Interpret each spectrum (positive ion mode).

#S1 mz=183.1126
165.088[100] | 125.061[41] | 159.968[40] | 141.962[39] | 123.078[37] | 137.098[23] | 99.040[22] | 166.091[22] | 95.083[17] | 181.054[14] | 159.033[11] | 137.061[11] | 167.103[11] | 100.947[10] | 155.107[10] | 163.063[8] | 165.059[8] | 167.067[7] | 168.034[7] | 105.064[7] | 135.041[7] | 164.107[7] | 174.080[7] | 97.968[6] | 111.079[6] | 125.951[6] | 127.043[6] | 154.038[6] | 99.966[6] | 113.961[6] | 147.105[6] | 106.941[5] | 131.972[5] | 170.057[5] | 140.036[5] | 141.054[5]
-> Best ion formula, uncertain: C9H15N2O2+. This scan alone may not settle the call. RT = 70 s

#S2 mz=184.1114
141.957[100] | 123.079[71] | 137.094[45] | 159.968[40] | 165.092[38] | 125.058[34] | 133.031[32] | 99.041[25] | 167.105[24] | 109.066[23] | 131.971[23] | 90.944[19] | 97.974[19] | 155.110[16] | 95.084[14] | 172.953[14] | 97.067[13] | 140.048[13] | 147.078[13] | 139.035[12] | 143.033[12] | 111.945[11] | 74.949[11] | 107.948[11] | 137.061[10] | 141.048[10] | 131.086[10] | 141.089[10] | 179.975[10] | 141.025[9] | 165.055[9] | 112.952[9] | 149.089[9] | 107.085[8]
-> Low-mass fragments fit 131.086 C10H11+. Formula: undetermined. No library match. RT = 71 s

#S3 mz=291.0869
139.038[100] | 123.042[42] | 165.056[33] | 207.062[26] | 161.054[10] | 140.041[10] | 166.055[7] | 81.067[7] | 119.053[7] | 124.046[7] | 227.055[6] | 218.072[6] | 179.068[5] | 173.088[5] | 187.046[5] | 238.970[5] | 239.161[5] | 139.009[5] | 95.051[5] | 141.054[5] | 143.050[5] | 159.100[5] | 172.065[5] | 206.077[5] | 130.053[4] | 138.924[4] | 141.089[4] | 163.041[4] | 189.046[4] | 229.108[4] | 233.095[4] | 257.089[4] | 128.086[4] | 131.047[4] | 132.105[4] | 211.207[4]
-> [M+H]+ of C15H14O6; a weak lead is epicatechin, Oc1cc(O)c2c(c1)OC(c1ccc(O)c(O)c1)C(O)C2 or something close to it. RT = 72 s

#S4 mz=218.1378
183.101[100] C10H15O3+ | 165.089[14] | 99.047[13] | 184.104[12] | 201.115[12] | 185.127[11] | 200.123[11] | 98.032[9] | 123.075[8] | 168.981[8] | 181.082[7] | 199.087[7] | 86.099[6] | 87.036[6] | 141.093[6] | 186.091[6] | 85.022[6] | 87.050[6] | 167.113[6] | 169.000[6] | 142.079[6] | 156.057[6] | 95.084[5] | 125.059[5] C7H9O2+ | 153.053[5] | 183.178[5] | 127.076[5] C7H11O2+ | 158.079[5] | 159.101[4] C8H15O3+ | 188.920[4] | 158.035[4]
-> Best ion formula, uncertain: C10H20NO4+. This scan alone may not settle the call. (p = 0.70). RT = 73 s.
Candidates for C10H16O4 [M+NH4]+, with the chance of each: 6,9-dioxo-decanoic acid, CC(=O)CCC(=O)CCCCC(=O)O: 0.20 | 2-[1-(carboxymethyl)cyclohexyl]acetic acid, O=C(O)CC1(CC(=O)O)CCCCC1: 0.03 | something else: 0.77

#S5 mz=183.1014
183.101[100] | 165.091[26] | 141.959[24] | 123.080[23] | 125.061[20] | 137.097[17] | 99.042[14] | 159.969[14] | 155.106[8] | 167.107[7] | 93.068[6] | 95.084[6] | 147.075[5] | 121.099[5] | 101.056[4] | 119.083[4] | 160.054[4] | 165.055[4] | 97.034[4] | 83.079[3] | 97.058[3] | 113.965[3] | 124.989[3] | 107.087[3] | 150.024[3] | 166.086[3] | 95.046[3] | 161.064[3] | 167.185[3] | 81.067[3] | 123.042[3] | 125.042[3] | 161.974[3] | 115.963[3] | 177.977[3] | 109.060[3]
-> Best ion formula, uncertain: C10H15O3+. RT = 77 s

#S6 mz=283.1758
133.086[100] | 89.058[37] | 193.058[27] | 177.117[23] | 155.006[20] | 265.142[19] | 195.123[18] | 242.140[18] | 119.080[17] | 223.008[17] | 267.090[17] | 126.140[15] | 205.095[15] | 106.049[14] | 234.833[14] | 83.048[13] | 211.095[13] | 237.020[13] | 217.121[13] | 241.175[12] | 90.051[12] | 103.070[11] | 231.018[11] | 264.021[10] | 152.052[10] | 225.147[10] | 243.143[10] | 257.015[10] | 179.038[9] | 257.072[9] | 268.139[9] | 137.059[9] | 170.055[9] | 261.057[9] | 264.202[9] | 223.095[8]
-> Best ion formula, uncertain: C12H27O7+. This scan alone may not settle the call. RT = 85 s

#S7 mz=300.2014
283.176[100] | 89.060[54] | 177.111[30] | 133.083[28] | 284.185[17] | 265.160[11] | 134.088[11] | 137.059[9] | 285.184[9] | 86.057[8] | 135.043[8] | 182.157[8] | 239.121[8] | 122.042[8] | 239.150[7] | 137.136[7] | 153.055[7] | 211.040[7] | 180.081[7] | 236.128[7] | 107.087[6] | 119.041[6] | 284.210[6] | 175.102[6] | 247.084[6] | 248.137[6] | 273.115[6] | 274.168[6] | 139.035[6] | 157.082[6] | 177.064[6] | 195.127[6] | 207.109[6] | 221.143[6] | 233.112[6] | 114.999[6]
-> Best ion formula, uncertain: C12H30NO7+. RT = 85 s

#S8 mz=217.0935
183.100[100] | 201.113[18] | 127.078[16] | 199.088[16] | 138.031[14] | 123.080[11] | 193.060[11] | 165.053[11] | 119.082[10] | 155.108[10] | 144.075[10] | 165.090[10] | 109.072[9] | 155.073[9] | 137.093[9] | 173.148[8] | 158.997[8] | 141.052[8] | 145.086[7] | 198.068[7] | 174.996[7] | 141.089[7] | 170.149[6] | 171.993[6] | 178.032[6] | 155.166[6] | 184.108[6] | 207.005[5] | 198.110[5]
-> Low-mass fragments fit 145.086 C7H13O3+, 123.080 C8H11O+. Formula: undetermined. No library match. RT = 86 s

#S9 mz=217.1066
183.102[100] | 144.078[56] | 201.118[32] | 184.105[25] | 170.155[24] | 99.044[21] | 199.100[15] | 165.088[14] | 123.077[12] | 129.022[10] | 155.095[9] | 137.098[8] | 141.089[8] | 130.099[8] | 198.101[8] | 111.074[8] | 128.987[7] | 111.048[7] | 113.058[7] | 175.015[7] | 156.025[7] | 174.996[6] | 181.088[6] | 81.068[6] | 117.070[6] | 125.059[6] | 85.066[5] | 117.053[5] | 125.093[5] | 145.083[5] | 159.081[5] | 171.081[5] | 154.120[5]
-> Best ion formula, uncertain: C10H17O5+. Another ion of the same compound would help confirm this. RT = 90 s

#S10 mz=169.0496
169.049[100] C8H9O4+ (precursor) | 141.055[36] C7H9O3+ | 126.029[11] | 109.029[8] C6H5O2+ | 151.076[3] | 111.006[3] | 142.056[3] | 154.025[3] | 81.030[2] | 124.013[2] | 109.063[1] | 145.033[1] | 138.043[1] | 151.040[1] | 109.101[1] | 141.023[1] | 112.016[1] | 113.044[1] | 85.026[1] | 98.015[1] | 122.049[1] | 125.020[1] | 86.029[1] | 95.084[1] | 135.083[1] | 105.034[1] | 112.048[1] | 127.043[1] | 128.984[1] | 127.073[1] | 121.028[1] | 154.097[1] | 137.022[1]
-> Likely formula C8H8O4 ([M+H]+, ion C8H9O4+). This scan alone may not settle the call. (p = 0.91). RT = 91 s.
Candidates for C8H8O4 [M+H]+, with the chance of each: 2,6-Dimethoxyquinone, COC1=CC(=O)C=C(OC)C1=O: 0.16 | 2,5-Dimethoxy-1,4-benzoquinone, COC1=CC(=O)C(OC)=CC1=O: 0.12 | 4,5-dimethoxycyclohexa-3,5-diene-1,2-dione, COC1=CC(=O)C(=O)C=C1OC: 0.05 | 3,5-dimethoxycyclohexa-3,5-diene-1,2-dione, COC1=CC(=O)C(=O)C(OC)=C1: 0.03 | something else: 0.64

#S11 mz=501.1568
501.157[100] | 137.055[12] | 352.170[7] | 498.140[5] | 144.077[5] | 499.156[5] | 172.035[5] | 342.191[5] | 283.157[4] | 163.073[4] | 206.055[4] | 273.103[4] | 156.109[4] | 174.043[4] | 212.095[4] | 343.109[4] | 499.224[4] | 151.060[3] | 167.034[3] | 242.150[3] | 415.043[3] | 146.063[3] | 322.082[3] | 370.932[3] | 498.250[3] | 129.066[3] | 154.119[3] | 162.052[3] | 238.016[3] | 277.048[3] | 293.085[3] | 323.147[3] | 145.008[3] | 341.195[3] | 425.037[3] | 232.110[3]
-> Best ion formula, uncertain: C20H30NaO13+. This scan alone may not settle the call. RT = 99 s

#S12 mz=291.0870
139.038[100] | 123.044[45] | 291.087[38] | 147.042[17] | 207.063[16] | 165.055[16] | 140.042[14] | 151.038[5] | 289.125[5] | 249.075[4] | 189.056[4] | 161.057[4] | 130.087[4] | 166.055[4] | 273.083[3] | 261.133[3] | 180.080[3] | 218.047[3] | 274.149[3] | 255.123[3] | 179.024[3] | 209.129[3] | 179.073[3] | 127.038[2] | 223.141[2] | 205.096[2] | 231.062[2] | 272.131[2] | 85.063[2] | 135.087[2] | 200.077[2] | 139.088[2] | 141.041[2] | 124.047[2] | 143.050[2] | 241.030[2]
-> Composition C15H15O6+; not identified further. This scan alone may not settle the call. RT = 99 s

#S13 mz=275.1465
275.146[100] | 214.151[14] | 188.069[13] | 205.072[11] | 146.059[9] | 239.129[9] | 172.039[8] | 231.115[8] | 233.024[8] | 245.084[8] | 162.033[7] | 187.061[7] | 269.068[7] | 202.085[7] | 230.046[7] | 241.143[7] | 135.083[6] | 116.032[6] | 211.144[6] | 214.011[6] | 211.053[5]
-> Best ion formula, uncertain: C11H24NaO6+. Another ion of the same compound would help confirm this. RT = 100 s

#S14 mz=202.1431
156.137[100] C9H18NO+ | 202.143[33] C10H20NO3+ (precursor) | 183.105[13] | 137.101[9] | 120.067[9] | 138.061[8] | 185.107[7] | 109.104[7] | 165.098[7] | 81.069[6] | 140.106[6] | 101.055[6] | 158.116[6] | 93.069[6] | 124.086[6] | 155.103[6] | 164.983[5] | 125.061[5] | 158.094[5] | 169.089[5] | 171.103[5] | 97.035[5] | 149.095[5] C10H13O+
-> Likely formula C10H19NO3 ([M+H]+, ion C10H20NO3+). This scan alone may not settle the call. (p = 0.78). RT = 102 s

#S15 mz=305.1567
305.157[100] C12H26NaO7+ (precursor) | 137.059[23] C8H9O2+ | 138.062[3] | 167.070[2] C9H11O3+ | 122.032[1] | 241.091[1] | 119.054[1] | 123.046[1] | 283.016[1] | 253.087[1] | 262.048[1] | 107.047[1] | 235.093[1] | 303.130[1] | 274.117[1] | 182.060[1] | 169.063[1] | 223.057[1]
-> Tentatively Hexaethylene glycol, OCCOCCOCCOCCOCCOCCO (C12H26O7, [M+Na]+). Another ion of the same compound would help confirm this. (p = 0.54). RT = 104 s

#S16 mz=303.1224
137.059[100] C8H9O2+ | 138.063[14] | 167.067[7] | 181.064[6] C13H9O+ | 213.090[5] C14H13O2+ | 268.070[4] | 253.083[3] | 241.087[3] | 211.056[3] | 122.034[3] | 273.098[3] | 177.122[3] | 122.079[2] | 195.114[2] | 182.070[2] | 152.062[2] | 243.021[2] | 189.048[2] | 274.121[2] | 197.058[2] | 252.077[2] | 268.157[2] | 94.043[2] | 232.989[2] | 123.045[2] | 170.071[2] | 226.073[2] | 277.090[2] | 284.176[2] | 301.183[2] | 75.043[2] | 90.060[2] | 183.087[2] | 209.059[2] | 210.149[2] | 119.086[2]
-> Best ion formula, uncertain: C17H19O5+. This scan alone may not settle the call. (p = 0.73). RT = 106 s
